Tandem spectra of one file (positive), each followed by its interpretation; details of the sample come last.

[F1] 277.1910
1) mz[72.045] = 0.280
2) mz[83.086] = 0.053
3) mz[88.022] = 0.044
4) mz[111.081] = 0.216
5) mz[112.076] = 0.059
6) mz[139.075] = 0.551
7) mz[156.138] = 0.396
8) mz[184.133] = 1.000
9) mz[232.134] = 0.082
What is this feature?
Fragments: 184.133 C10H18NO2+, 156.138 C9H18NO+, 139.075 C8H11O2+. [M+H]+ of C16H24N2O2; a weak lead is N',N'-dimethyl-N-phenyloctanediamide, CN(C)C(=O)CCCCCCC(=O)Nc1ccccc1 or something close to it. Class: Benzene and substituted derivatives. It comes off at 6.3 min.
Structure candidates for C16H24N2O2 [M+H]+, most likely first: N',N'-dimethyl-N-phenyloctanediamide, CN(C)C(=O)CCCCCCC(=O)Nc1ccccc1 37% | none of these 63%

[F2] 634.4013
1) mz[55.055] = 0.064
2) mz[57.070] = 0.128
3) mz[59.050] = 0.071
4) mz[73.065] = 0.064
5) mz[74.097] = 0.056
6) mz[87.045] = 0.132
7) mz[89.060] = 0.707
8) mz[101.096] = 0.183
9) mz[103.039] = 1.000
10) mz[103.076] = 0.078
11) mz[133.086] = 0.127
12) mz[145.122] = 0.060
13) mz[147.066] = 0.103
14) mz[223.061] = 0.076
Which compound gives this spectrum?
[M+NH4]+ of C28H56O14; best candidate, uncertain: CCCCOCCOCCOCCOCCOCCOCCOCCOCCOCCOCCOCCOCC(=O)O. Class: Carboxylic acids and derivatives. It comes off at 6.3 min.
Structure candidates for C28H56O14 [M+NH4]+, most likely first: CCCCOCCOCCOCCOCCOCCOCCOCCOCCOCCOCCOCCOCC(=O)O 64% | none of these 36%

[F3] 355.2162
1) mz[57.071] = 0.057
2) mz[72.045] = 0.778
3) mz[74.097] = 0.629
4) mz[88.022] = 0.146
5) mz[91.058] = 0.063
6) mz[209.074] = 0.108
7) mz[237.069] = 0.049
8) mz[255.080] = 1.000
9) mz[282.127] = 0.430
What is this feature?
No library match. No confident formula. Low-mass fragments fit 74.097 C4H12N+, 72.045 C3H6NO+. It comes off at 6.3 min.

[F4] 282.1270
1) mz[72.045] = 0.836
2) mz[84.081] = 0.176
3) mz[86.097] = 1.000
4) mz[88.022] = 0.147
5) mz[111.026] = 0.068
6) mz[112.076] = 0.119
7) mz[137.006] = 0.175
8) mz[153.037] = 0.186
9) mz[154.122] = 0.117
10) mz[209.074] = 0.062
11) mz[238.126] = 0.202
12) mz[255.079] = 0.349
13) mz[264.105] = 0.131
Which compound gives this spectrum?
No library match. No confident formula. Low-mass fragments fit 112.076 C6H10NO+, 86.097 C5H12N+, 84.081 C5H10N+, 72.045 C3H6NO+. It comes off at 6.3 min.

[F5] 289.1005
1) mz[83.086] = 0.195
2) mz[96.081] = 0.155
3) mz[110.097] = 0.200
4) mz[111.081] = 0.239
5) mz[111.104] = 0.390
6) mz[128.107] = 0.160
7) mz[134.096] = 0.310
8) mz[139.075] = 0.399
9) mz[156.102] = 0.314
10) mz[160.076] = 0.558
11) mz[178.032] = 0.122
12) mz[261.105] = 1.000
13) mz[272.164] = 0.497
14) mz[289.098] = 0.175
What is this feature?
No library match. No confident formula. Losses from the precursor: CO to 261.105. Low-mass fragments fit 160.076 C10H10NO+, 134.096 C9H12N+, 111.081 C7H11O+, 110.097 C7H12N+, 96.081 C6H10N+, 83.086 C6H11+. It comes off at 6.3 min.

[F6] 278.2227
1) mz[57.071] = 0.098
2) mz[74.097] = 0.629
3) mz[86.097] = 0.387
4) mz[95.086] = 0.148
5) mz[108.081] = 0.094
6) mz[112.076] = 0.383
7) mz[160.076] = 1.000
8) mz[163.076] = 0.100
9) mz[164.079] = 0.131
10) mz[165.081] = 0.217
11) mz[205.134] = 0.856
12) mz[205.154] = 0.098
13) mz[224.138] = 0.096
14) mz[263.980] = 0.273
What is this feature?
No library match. Ranked ion formulas (unconfirmed): C16H28N3O+ (score 0.31, explains 44%). Low-mass fragments fit 112.076 C6H10NO+, 108.081 C7H10N+, 95.086 C7H11+, 86.097 C5H12N+, 74.097 C4H12N+. It comes off at 6.3 min.

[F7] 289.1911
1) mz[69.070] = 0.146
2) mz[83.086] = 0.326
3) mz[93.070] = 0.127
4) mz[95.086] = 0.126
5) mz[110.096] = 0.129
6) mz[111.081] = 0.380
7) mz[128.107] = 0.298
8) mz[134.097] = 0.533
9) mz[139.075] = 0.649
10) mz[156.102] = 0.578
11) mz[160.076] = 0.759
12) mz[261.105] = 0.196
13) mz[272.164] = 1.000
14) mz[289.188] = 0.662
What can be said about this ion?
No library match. Ranked ion formulas (unconfirmed): C17H25N2O2+ (score 0.96, explains 76%). If right, neutral C17H24N2O2, [M+H]+. Losses from the precursor: NH3 to 272.164. Low-mass fragments fit 160.076 C10H10NO+, 156.102 C8H14NO2+, 134.097 C9H12N+, 128.107 C7H14NO+, 111.081 C7H11O+, 110.096 C7H12N+, 83.086 C6H11+, 69.070 C5H9+. It comes off at 6.4 min.

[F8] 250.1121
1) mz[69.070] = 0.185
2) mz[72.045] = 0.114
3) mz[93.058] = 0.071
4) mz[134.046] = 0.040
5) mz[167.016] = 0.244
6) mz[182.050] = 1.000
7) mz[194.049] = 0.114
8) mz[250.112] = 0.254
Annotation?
[M+H]+ of C11H15N5S; best candidate, uncertain: N-(3-methylbut-2-enyl)-2-methylsulfanyl-7H-purin-6-amine, CSc1nc(NCC=C(C)C)c2[nH]cnc2n1. It comes off at 6.4 min.
Structure candidates for C11H15N5S [M+H]+, most likely first: N-(3-methylbut-2-enyl)-2-methylsulfanyl-7H-purin-6-amine, CSc1nc(NCC=C(C)C)c2[nH]cnc2n1 58% | none of these 42%

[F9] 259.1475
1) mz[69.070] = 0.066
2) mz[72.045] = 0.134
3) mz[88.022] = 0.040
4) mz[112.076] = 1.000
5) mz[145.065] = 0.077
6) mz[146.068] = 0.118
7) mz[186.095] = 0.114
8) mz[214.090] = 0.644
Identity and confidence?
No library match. Ranked ion formulas (unconfirmed): C12H23N2O2S+ (score 0.66, explains 61%). If C12H23N2O2S+: main product ions: 214.090 C10H16NO2S+, 186.095 C9H16NOS+, 112.076 C6H10NO+, 72.045 C3H6NO+. Losses from the precursor: C2H7N to 214.090. It comes off at 6.4 min.

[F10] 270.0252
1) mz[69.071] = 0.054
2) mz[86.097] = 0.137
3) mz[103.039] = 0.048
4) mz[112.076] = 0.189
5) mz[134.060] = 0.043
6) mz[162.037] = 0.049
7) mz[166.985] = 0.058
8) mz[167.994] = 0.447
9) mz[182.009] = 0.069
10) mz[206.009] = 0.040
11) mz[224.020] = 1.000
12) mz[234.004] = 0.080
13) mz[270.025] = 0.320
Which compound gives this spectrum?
[M+H]+ of C11H11NO3S2, probably CC(O)(CSc1nc2ccccc2s1)C(=O)O. Class: Benzothiazoles. It comes off at 6.4 min.
Structure candidates for C11H11NO3S2 [M+H]+, most likely first: CC(O)(CSc1nc2ccccc2s1)C(=O)O 83% | none of these 17%

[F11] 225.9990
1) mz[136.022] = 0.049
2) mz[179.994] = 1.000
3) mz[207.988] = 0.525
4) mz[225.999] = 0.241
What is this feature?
Fragments: 207.988 C9H6NOS2+, 179.994 C8H6NS2+, 136.022 C7H6NS+. [M+H]+ of C9H7NO2S2, probably 2-(1,3-benzothiazol-2-ylsulfanyl)acetic acid, O=C(O)CSc1nc2ccccc2s1. Class: Benzothiazoles. It comes off at 6.4 min.
Structure candidates for C9H7NO2S2 [M+H]+, most likely first: 2-(1,3-benzothiazol-2-ylsulfanyl)acetic acid, O=C(O)CSc1nc2ccccc2s1 79% | none of these 21%

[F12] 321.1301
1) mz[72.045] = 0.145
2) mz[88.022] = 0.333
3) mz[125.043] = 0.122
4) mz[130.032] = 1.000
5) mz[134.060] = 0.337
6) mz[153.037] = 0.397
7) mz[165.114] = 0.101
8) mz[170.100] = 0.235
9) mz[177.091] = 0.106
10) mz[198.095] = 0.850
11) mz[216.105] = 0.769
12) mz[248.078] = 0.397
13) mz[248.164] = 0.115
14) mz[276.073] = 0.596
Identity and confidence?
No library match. Ranked ion formulas (unconfirmed): C13H25N2O3S2+ (score 0.57, explains 81%). If right, neutral C13H24N2O3S2, [M+H]+. If C13H25N2O3S2+: fragments: 276.073 C11H18NO3S2+, 248.078 C10H18NO2S2+, 216.105 C10H18NO2S+, 198.095 C10H16NOS+, 153.037 C8H9OS+, 130.032 C5H8NOS+. Losses from the precursor: C2H7N to 276.073. It comes off at 6.4 min.

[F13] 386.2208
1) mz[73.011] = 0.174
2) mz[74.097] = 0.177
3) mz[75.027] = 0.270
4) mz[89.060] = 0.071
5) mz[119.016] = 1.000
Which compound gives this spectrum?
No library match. Ranked ion formulas (unconfirmed): C16H36NO7S+ (score 0.18, explains 83%). Low-mass fragments fit 89.060 C4H9O2+, 74.097 C4H12N+. It comes off at 6.4 min.

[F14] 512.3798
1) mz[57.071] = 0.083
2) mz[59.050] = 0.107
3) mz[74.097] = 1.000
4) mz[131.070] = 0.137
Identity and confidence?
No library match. Ranked ion formulas (unconfirmed): C25H54NO9+ (score 0.52, explains 68%). Low-mass fragments fit 131.070 C6H11O3+, 74.097 C4H12N+. It comes off at 6.4 min.

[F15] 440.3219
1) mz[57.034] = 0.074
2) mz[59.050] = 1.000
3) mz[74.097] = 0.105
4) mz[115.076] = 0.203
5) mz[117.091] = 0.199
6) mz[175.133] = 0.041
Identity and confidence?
Ion formula probably C21H46NO8+. It comes off at 6.4 min.

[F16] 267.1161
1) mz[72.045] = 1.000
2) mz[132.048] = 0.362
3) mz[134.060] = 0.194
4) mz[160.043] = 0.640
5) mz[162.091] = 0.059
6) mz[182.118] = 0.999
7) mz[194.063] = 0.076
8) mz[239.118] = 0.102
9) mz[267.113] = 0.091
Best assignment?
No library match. Ranked ion formulas (unconfirmed): C13H19N2O2S+ (score 0.66, explains 79%). If right, neutral C13H18N2O2S, [M+H]+. Low-mass fragments fit 134.060 C8H8NO+, 72.045 C3H6NO+. It comes off at 6.4 min.

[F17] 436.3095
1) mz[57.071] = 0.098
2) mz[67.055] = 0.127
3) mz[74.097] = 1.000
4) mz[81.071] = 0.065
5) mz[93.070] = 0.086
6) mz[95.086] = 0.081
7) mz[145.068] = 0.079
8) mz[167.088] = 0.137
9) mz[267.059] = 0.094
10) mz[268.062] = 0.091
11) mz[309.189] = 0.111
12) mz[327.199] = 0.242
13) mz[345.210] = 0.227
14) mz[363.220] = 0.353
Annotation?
Peaks explained: 363.220 C18H35O5S+, 167.088 C10H15S+. Ion formula probably C22H46NO5S+. It comes off at 6.5 min.

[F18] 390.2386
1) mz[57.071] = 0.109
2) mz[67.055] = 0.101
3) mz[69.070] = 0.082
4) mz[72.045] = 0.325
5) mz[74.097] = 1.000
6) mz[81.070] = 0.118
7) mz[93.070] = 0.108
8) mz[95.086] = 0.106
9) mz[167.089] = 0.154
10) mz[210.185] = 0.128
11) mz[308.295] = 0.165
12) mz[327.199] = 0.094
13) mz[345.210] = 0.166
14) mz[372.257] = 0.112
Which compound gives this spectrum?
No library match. Ranked ion formulas (unconfirmed): C21H32N3O4+ (score 0.45, explains 62%). Low-mass fragments fit 95.086 C7H11+, 93.070 C7H9+, 81.070 C6H9+, 74.097 C4H12N+, 72.045 C3H6NO+, 69.070 C5H9+. It comes off at 6.5 min.

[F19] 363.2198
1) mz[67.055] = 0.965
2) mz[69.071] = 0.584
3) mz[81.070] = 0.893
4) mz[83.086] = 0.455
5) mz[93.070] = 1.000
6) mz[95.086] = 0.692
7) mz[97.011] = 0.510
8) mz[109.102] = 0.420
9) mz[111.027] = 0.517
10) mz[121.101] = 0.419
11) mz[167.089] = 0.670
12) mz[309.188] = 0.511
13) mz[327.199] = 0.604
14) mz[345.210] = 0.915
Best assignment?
Ion formula probably C18H35O5S+. It comes off at 6.5 min.

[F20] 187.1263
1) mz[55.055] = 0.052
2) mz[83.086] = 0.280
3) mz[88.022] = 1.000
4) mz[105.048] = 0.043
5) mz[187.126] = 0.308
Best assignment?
[M+H]+ of C9H18N2S, probably 3-cyclohexyl-1,1-dimethylthiourea, CN(C)C(=S)NC1CCCCC1. It comes off at 6.5 min.
Structure candidates for C9H18N2S [M+H]+, most likely first: 3-cyclohexyl-1,1-dimethylthiourea, CN(C)C(=S)NC1CCCCC1 75% | none of these 25%

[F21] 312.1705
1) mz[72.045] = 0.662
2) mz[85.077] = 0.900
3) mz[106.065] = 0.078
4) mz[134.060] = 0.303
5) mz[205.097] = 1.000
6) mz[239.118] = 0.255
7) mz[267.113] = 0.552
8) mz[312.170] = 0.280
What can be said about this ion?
Fragments: 205.097 C11H13N2O2+, 85.077 C4H9N2+, 72.045 C3H6NO+. Ion formula probably C18H22N3O2+. Class: Benzene and substituted derivatives. It comes off at 6.5 min.

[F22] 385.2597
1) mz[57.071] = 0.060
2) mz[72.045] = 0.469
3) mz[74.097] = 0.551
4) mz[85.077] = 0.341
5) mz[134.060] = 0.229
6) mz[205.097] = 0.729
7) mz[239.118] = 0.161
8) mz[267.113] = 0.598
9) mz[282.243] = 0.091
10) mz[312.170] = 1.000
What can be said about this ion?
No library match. No confident formula. Low-mass fragments fit 134.060 C8H8NO+, 85.077 C4H9N2+, 74.097 C4H12N+, 72.045 C3H6NO+. It comes off at 6.5 min.

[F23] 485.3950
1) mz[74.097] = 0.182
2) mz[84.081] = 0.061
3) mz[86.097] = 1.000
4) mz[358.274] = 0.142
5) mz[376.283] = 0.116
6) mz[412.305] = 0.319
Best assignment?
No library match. No confident formula. Low-mass fragments fit 86.097 C5H12N+, 84.081 C5H10N+, 74.097 C4H12N+. It comes off at 6.5 min.

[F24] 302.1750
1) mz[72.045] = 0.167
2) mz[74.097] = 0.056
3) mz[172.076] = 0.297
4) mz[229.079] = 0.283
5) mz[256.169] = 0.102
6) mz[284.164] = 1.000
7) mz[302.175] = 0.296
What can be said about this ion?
Ion C18H24NO3+, likely [M+H]+ of C18H23NO3; structure open. It comes off at 6.5 min.

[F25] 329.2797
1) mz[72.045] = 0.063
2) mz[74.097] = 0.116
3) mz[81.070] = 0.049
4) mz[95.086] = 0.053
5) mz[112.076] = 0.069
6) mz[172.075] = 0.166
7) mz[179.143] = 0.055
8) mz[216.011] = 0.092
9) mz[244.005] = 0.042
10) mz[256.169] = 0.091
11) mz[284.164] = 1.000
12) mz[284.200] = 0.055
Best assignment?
Ion formula probably C18H37N2O3+. This ion alone may not settle the call. Some main peaks are unassigned, so the spectrum may be mixed. It comes off at 6.5 min.

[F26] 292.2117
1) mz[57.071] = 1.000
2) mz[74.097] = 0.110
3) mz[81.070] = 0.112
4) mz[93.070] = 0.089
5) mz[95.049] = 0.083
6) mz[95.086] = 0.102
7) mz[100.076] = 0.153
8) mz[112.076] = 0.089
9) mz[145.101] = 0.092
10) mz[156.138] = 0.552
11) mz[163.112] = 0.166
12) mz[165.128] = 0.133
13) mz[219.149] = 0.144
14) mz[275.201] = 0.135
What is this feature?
Assigned ions: 163.112 C11H15O+, 156.138 C9H18NO+, 100.076 C5H10NO+, 57.071 C4H9+. Ion formula probably C14H30NO5+. It comes off at 6.5 min.

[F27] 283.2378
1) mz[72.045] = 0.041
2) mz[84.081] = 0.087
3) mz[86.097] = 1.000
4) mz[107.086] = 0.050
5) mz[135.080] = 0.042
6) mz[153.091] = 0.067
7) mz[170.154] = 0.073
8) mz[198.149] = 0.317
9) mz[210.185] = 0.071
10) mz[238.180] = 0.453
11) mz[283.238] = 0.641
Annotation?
Ion C16H31N2O2+, likely [M+H]+ of C16H30N2O2; structure open. It comes off at 6.5 min.

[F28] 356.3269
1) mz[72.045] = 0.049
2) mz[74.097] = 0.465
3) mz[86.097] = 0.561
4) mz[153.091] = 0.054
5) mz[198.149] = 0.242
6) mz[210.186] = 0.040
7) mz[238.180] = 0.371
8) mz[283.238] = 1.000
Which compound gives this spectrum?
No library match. Ranked ion formulas (unconfirmed): C20H42N3O2+ (score 0.48, explains 77%). Low-mass fragments fit 86.097 C5H12N+, 74.097 C4H12N+. It comes off at 6.5 min.

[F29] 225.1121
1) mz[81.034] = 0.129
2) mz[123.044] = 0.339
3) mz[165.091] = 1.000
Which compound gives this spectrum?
Main product ions: 165.091 C10H13O2+, 123.044 C7H7O2+, 81.034 C5H5O+. Ion C12H17O4+, likely [M+H]+ of C12H16O4; structure open. It comes off at 6.5 min.

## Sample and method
Mass spectrometer: Q Exactive HF
Preparation in this study: Culture supernatant extracted by solid phase extraction (PPL); untargeted LC-MS/MS on Q Exactive HF.
Run details: material: culture supernatant; extract: solid phase extraction (PPL)
Project: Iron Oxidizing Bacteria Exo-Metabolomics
